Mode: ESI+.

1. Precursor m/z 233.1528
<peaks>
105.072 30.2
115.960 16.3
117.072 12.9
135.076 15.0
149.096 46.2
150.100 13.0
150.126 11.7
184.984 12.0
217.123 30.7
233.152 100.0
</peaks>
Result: The ion is C15H21O2+. Much of the strong signal is not assigned to this ion. Retention 5.1 min.

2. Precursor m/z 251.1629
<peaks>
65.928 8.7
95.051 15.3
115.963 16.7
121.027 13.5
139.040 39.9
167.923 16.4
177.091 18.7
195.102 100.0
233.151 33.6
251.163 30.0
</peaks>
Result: C15H23O3+; most likely C15H22O3 as [M+H]+. No structure assigned. Retention 5.0 min.

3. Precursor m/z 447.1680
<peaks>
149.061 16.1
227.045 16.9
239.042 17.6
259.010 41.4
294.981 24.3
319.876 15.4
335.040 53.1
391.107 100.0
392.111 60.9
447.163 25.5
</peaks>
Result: Precursor loses C4H8 to 391.107. Formula: undetermined. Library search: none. Retention 5.1 min.

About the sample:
Organism or sample type: Homo sapiens
Instrument: maXis
Method: organic extract, maXis
Material: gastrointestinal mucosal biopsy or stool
Data set: Human dataset
MassIVE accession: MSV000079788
